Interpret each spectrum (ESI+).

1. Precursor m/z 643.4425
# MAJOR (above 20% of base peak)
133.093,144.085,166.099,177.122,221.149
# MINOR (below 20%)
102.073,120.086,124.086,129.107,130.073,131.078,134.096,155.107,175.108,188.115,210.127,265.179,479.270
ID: Low-mass fragments fit 155.107 C9H15O2+. RT 307 s.

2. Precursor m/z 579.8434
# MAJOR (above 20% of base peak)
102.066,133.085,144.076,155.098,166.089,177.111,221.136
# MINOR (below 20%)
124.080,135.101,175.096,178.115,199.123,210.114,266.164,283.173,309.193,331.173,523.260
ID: Low-mass fragments fit 135.101 C6H15O3+. RT 297 s.

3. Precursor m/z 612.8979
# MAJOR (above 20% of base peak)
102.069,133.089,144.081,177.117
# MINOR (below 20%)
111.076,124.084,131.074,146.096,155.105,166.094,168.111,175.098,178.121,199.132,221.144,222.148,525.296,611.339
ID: Low-mass fragments fit 146.096 C10H12N+, 144.081 C10H10N+. RT 304 s.

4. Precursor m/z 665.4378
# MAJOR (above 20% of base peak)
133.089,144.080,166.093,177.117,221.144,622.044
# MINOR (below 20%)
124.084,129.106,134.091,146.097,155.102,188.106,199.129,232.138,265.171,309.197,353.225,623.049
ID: Low-mass fragments fit 146.097 C10H12N+, 144.080 C10H10N+. RT 310 s.

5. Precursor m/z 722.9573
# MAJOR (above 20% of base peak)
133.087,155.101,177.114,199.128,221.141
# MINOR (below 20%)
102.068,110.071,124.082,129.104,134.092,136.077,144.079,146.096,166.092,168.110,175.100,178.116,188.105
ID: Low-mass fragments fit 146.096 C10H12N+, 136.077 C8H10NO+. RT 318 s.

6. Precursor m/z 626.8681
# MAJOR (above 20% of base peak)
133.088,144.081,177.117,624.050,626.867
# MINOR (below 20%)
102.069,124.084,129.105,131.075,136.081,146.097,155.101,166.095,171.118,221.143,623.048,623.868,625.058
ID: Low-mass fragments fit 146.097 C10H12N+, 144.081 C10H10N+. RT 304 s.

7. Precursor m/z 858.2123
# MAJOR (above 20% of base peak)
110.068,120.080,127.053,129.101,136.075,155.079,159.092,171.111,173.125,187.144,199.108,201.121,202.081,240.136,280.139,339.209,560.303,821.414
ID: Low-mass fragments fit 120.080 C8H10N+. RT 366 s.

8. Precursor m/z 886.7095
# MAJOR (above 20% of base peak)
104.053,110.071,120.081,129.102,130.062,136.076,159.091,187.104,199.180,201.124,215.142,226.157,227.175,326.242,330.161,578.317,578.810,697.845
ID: Low-mass fragments fit 120.081 C8H10N+. RT 365 s.

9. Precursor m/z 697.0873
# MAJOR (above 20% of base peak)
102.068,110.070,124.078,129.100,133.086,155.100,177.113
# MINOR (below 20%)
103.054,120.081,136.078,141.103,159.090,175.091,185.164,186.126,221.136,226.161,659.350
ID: Low-mass fragments fit 141.103 C7H13N2O+, 120.081 C8H10N+, 103.054 C8H7+. RT 346 s.

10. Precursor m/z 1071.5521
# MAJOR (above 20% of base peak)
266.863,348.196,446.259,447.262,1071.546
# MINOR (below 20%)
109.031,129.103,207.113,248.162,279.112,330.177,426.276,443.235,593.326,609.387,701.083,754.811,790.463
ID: Likely formula C51H78N10O13S ([M+H]+, ion C51H79N10O13S+). This scan alone may not settle the call. Confidence 0.88. RT 283 s.

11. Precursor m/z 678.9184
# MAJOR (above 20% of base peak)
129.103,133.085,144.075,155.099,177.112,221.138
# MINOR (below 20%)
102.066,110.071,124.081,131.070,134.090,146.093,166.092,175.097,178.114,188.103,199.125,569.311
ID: Not annotated. RT 313 s.

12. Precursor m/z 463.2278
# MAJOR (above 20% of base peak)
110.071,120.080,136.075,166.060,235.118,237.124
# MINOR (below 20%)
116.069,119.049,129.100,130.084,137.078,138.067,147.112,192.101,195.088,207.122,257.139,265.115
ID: Low-mass fragments fit 116.069 C5H10NO2+. RT 259 s.

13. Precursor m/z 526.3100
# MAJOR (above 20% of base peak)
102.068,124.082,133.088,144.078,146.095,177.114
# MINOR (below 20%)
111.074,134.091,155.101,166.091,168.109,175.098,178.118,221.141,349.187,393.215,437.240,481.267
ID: A weak lead: LPS 18:0, C24H48NO9P, [M+H]+. The call may need more than this one scan. Confidence 0.53. RT 323 s.

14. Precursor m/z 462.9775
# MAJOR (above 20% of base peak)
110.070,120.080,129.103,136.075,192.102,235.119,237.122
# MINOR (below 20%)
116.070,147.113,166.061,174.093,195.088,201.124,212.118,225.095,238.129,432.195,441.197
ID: Low-mass fragments fit 120.080 C8H10N+, 116.070 C5H10NO2+. RT 260 s.

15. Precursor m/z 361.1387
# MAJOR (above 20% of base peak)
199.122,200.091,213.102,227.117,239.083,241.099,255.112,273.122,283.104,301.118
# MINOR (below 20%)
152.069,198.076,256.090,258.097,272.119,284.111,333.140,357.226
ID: Best ion formula, uncertain: C18H21N2O6+. Confidence 0.68. RT 270 s.

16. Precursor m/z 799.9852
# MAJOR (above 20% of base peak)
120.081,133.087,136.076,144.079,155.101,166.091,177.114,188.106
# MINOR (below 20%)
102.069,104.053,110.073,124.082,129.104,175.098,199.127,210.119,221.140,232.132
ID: Low-mass fragments fit 136.076 C8H10NO+, 120.081 C8H10N+. RT 325 s.

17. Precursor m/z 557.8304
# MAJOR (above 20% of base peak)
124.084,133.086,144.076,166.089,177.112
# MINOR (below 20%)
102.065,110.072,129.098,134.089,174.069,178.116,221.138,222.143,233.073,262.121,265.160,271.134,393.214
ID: Low-mass fragments fit 102.065 C3H8N3O+. RT 294 s.

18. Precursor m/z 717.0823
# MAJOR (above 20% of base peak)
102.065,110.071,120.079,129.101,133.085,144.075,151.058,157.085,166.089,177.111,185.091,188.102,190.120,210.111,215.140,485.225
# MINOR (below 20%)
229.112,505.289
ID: Low-mass fragments fit 144.075 C5H10N3O2+, 102.065 C3H8N3O+. RT 346 s.

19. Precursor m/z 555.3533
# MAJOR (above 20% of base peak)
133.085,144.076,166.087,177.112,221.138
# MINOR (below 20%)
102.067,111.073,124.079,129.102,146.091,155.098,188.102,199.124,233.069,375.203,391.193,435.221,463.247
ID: Low-mass fragments fit 146.091 C5H12N3O2+. RT 293 s.

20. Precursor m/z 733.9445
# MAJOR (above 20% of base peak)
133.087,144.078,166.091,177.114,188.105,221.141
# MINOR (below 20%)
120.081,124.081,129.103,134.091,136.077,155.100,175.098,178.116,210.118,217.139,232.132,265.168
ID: Low-mass fragments fit 129.103 C6H13N2O+, 120.081 C8H10N+. RT 316 s.

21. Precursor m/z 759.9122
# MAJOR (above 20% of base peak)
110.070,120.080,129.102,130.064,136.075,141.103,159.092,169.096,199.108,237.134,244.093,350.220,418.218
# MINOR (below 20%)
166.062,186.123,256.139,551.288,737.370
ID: Low-mass fragments fit 120.080 C8H10N+. RT 365 s.

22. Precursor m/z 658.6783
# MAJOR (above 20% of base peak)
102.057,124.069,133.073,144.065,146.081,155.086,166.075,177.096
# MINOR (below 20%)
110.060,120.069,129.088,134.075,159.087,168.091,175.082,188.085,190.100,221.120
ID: Low-mass fragments fit 155.086 C12H11+, 146.081 C6H12NO3+, 144.065 C6H10NO3+. RT 341 s.

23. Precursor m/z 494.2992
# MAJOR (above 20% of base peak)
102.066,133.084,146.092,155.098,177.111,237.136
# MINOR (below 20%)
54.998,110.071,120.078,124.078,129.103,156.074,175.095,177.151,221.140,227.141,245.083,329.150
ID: Low-mass fragments fit 129.103 C6H13N2O+. RT 285 s.

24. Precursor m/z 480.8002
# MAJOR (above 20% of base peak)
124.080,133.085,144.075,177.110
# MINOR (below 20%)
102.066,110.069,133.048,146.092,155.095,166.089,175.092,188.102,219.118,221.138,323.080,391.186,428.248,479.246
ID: Low-mass fragments fit 144.075 C5H10N3O2+. RT 281 s.

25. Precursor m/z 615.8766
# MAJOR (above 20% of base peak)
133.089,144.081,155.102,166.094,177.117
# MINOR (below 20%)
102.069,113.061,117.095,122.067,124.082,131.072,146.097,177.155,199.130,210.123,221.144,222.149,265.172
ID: Low-mass fragments fit 146.097 C10H12N+, 144.081 C10H10N+. RT 304 s.

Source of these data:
Species: Homo sapiens
Acquired on: maXis
Material: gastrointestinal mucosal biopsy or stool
Method: aqueous extract, maXis
Project: Human dataset
